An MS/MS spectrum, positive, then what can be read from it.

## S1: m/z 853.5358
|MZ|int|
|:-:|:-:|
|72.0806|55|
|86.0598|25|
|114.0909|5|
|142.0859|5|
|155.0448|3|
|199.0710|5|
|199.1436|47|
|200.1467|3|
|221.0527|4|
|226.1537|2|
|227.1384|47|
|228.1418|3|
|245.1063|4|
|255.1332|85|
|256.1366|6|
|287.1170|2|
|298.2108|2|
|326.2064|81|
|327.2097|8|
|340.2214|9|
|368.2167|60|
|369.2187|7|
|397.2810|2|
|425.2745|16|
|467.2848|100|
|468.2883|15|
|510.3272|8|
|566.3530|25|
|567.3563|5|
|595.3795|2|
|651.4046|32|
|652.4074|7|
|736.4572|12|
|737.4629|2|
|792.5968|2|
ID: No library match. Formula: undetermined. Fragments with one fitting formula: 142.0859 C7H12NO2+, 86.0598 C4H8NO+, 72.0806 C4H10N+. tR 335 s.

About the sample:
Source: Alternaria
Mass spectrometer: Q Exactive
Study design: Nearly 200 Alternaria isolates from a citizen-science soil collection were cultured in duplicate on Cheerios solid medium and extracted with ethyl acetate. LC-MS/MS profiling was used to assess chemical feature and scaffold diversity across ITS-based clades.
Time: 3 weeks
Extract: ethyl acetate
Material: fungal culture extract
Method: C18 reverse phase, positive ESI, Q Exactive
Dataset: Chemical and Genetic Fungal Diversity
